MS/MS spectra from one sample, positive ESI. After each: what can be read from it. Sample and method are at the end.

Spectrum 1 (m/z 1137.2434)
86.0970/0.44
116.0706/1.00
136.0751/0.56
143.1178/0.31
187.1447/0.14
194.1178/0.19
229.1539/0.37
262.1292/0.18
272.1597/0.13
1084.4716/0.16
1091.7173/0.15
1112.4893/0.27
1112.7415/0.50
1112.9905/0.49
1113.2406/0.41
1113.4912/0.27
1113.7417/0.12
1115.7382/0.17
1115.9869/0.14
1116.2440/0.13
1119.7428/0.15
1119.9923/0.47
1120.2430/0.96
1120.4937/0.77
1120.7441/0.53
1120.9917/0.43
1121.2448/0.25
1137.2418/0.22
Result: By mass alone: 143.1178 C7H15N2O+, 116.0706 C5H10NO2+, 86.0970 C5H12N+. Elutes at 5.1 min.

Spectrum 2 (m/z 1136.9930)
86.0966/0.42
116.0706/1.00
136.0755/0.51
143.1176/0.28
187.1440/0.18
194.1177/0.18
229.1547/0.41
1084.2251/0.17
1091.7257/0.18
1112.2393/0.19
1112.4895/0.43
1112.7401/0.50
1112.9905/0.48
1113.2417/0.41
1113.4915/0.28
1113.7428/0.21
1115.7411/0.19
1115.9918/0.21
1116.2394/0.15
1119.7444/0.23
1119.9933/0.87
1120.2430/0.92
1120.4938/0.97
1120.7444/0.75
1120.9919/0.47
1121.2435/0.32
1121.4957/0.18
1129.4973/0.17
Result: By mass alone: 136.0755 C8H10NO+, 116.0706 C5H10NO2+, 86.0966 C5H12N+. Elutes at 5.1 min.

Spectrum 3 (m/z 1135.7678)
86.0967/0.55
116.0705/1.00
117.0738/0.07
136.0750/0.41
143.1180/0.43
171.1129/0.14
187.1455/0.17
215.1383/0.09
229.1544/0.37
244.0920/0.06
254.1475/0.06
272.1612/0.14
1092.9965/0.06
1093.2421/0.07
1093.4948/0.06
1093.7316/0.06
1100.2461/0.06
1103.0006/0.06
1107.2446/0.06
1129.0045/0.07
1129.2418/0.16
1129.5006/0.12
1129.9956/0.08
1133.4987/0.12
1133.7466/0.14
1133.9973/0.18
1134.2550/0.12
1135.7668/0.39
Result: By mass alone: 143.1180 C7H15N2O+, 116.0705 C5H10NO2+, 86.0967 C5H12N+. Elutes at 5.3 min.

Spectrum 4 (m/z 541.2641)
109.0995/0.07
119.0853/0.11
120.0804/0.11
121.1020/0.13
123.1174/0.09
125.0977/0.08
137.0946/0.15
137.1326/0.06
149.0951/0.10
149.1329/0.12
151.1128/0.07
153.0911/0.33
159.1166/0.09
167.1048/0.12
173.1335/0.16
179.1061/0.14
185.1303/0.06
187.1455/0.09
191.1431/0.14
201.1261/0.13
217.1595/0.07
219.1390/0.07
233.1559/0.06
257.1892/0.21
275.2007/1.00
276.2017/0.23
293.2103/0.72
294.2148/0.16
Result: By mass alone: 159.1166 C12H15+, 149.1329 C11H17+, 137.1326 C10H17+, 123.1174 C9H15+, 119.0853 C9H11+. Elutes at 4.9 min.

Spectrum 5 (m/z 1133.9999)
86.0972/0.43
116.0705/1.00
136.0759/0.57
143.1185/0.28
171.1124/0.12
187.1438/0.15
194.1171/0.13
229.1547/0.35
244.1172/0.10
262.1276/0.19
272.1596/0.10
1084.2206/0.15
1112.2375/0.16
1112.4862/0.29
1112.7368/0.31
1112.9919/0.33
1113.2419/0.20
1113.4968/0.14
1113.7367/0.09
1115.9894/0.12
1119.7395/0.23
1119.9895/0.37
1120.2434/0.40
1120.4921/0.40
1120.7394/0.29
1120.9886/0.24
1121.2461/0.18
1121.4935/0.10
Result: Neutral losses: H2O to 1115.9894. By mass alone: 143.1185 C7H15N2O+, 136.0759 C8H10NO+, 116.0705 C5H10NO2+. Elutes at 5.1 min.

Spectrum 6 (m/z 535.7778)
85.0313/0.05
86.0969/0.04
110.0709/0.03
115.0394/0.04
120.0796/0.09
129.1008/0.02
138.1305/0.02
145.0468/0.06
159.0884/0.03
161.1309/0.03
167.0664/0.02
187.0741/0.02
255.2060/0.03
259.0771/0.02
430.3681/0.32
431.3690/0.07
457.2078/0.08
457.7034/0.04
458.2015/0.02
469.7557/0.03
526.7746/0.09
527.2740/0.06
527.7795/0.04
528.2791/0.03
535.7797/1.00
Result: By mass alone: 115.0394 C5H7O3+, 110.0709 C5H8N3+, 86.0969 C5H12N+. Elutes at 4.8 min.

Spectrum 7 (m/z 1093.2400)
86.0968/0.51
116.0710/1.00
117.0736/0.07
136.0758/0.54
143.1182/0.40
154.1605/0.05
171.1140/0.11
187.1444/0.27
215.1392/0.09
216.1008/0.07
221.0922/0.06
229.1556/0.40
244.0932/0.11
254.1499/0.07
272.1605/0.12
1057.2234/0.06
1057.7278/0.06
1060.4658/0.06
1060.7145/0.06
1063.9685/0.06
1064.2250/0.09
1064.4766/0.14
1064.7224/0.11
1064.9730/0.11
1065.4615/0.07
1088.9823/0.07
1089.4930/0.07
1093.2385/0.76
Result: By mass alone: 143.1182 C7H15N2O+, 136.0758 C8H10NO+, 116.0710 C5H10NO2+, 86.0968 C5H12N+. Elutes at 5.2 min.

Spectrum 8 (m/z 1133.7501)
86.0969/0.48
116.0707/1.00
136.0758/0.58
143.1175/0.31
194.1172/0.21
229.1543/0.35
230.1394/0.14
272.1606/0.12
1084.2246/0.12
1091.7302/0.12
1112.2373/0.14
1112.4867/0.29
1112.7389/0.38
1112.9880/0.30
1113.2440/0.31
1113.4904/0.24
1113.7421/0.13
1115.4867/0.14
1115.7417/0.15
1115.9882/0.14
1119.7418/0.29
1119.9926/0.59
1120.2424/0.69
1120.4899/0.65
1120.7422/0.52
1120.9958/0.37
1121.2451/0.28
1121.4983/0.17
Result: Neutral losses: H2O to 1115.7417. By mass alone: 136.0758 C8H10NO+, 116.0707 C5H10NO2+, 86.0969 C5H12N+. Elutes at 5.1 min.

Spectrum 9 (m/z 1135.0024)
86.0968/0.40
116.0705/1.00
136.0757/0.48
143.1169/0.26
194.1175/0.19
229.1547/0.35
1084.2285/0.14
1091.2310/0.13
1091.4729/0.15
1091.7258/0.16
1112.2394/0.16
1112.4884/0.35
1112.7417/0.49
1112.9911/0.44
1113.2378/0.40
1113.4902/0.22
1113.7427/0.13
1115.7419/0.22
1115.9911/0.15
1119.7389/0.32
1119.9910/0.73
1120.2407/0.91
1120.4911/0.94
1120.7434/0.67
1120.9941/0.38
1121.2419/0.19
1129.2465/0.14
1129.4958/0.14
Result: By mass alone: 136.0757 C8H10NO+, 116.0705 C5H10NO2+, 86.0968 C5H12N+. Elutes at 5.1 min.

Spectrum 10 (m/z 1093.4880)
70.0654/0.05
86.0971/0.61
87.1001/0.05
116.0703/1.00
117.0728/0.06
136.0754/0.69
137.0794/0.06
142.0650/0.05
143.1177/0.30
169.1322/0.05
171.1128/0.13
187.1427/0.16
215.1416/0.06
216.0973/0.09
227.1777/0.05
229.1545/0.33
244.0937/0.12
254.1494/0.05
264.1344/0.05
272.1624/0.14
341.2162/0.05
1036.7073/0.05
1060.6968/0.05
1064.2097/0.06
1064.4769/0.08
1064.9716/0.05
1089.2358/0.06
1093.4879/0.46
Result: By mass alone: 143.1177 C7H15N2O+, 142.0650 C10H8N+, 116.0703 C5H10NO2+, 86.0971 C5H12N+. Elutes at 5.2 min.

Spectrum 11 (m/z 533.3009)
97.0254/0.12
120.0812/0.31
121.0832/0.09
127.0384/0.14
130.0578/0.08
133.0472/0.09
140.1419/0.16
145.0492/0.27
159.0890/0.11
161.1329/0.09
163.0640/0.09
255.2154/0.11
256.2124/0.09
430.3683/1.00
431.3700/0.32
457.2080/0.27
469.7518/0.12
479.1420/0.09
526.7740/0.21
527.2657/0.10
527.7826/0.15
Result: By mass alone: 161.1329 C12H17+. Elutes at 4.8 min.

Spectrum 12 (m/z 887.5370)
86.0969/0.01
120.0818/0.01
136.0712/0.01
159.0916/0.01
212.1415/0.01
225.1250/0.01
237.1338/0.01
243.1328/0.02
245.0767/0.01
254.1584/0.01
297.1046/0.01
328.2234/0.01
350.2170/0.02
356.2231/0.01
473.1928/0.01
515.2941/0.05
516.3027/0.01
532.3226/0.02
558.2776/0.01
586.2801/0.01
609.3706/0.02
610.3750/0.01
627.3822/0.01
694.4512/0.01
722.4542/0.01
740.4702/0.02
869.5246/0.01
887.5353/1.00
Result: Neutral losses: H2O to 869.5246. By mass alone: 159.0916 C10H11N2+, 86.0969 C5H12N+. Elutes at 5.0 min.

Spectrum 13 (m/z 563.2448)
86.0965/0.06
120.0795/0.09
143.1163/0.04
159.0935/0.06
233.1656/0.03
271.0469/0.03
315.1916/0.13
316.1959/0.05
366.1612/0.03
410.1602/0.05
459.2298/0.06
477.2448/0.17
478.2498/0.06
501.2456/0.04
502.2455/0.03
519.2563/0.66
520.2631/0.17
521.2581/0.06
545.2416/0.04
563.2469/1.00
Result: Neutral losses: C3H2O3 to 477.2448. By mass alone: 86.0965 C5H12N+. Elutes at 4.9 min.

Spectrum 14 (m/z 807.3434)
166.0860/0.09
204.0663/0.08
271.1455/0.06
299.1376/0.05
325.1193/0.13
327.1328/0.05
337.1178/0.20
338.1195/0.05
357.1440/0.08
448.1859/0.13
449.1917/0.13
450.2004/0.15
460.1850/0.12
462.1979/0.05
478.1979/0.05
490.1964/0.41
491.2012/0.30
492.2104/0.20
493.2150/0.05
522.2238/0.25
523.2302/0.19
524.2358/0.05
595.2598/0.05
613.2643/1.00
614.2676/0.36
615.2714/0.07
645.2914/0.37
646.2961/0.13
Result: Tentatively C=CC1=C(C)C(Cc2[nH]c(C3c4[nH]c(Cc5[nH]c(C=O)c(C)c5CCOC5OC(CO)C(O)C(O)C5O)c(C)c4C(=O)C3C(=O)OC)c(CCC(=O)O)c2C)NC1=O or a related isomer (C41H50N4O13, [M+H]+). Class: Tetrapyrroles and derivatives. Elutes at 4.8 min.
Chance of each structure for C41H50N4O13 [M+H]+: 0.50 C=CC1=C(C)C(Cc2[nH]c(C3c4[nH]c(Cc5[nH]c(C=O)c(C)c5CCOC5OC(CO)C(O)C(O)C5O)c(C)c4C(=O)C3C(=O)OC)c(CCC(=O)O)c2C)NC1=O; 0.50 other
Fragment ions: 166.0860: C9H12NO2+; 299.1376: C17H19N2O3+; 325.1193: C18H17N2O4+; 327.1328: C18H19N2O4+; 357.1440: C19H21N2O5+; 448.1859: C25H26N3O5+; 449.1917: C22H29N2O8+; 450.2004: C25H28N3O5+; 460.1850: C26H26N3O5+; 462.1979: C20H32NO11+; 490.1964: C27H28N3O6+; 491.2012: C24H31N2O9+; 492.2104: C27H30N3O6+; 522.2238: C28H32N3O7+; 645.2914: C35H41N4O8+

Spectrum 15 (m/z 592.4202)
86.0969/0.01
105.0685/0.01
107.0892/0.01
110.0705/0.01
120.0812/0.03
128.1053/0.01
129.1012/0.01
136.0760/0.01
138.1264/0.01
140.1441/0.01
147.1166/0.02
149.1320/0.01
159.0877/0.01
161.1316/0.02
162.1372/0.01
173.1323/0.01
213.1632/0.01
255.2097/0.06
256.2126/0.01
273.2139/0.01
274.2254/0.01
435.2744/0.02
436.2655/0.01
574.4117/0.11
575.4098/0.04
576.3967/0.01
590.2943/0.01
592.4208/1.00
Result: By mass alone: 173.1323 C13H17+, 161.1316 C12H17+, 149.1320 C11H17+, 147.1166 C11H15+, 136.0760 C8H10NO+, 110.0705 C5H8N3+, 86.0969 C5H12N+. Elutes at 4.7 min.

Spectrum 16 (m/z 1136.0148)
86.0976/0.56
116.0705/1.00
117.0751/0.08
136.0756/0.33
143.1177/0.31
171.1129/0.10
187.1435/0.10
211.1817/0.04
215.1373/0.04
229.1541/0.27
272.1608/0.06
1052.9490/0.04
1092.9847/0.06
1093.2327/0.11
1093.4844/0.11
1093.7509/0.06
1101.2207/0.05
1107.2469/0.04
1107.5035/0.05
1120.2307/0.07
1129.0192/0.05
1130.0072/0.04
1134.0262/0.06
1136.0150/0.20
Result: By mass alone: 143.1177 C7H15N2O+, 136.0756 C8H10NO+, 116.0705 C5H10NO2+. Elutes at 5.3 min.

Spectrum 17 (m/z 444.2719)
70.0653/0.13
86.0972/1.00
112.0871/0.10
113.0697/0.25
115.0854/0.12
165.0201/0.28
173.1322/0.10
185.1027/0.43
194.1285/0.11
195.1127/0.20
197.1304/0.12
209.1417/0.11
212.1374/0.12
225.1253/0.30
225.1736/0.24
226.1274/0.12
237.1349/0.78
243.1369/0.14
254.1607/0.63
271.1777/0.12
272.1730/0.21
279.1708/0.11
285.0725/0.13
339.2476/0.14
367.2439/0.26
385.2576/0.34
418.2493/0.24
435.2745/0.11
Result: By mass alone: 173.1322 C13H17+, 70.0653 C4H8N+. Elutes at 5.0 min.

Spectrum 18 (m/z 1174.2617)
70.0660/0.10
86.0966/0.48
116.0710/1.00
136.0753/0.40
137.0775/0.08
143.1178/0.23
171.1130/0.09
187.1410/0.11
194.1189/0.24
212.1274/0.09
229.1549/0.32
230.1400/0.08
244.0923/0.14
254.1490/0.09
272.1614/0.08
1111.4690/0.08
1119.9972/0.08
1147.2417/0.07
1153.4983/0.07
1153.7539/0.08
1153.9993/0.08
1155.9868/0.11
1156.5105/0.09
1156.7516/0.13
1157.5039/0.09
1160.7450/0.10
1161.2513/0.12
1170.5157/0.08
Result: By mass alone: 143.1178 C7H15N2O+, 116.0710 C5H10NO2+, 86.0966 C5H12N+. Elutes at 5.1 min.

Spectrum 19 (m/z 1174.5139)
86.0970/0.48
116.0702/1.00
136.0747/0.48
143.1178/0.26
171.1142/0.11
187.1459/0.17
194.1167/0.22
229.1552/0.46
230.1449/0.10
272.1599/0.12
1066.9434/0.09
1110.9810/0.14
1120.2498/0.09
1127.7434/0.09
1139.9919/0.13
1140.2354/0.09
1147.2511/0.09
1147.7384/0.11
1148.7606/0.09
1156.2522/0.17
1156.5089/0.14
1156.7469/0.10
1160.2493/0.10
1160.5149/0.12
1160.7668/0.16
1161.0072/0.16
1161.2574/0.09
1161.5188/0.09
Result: By mass alone: 143.1178 C7H15N2O+, 116.0702 C5H10NO2+, 86.0970 C5H12N+. Elutes at 5.1 min.

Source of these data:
Source given for the study: food metagenome
MS platform: maXis
Preparation in this study: Ethanol extraction of food samples; C18 reversed-phase UHPLC, Bruker maXis Impact QTOF, positive-mode data-dependent LC-MS/MS.
Material: Tomatoes_canned_low_sodium
Method: C18 RP-UHPLC, positive mode LC-MS/MS, Bruker maXis Impact
Extract: ethanol
Food description: tomato
Title: GFOP - Food - Plate22 grain complex
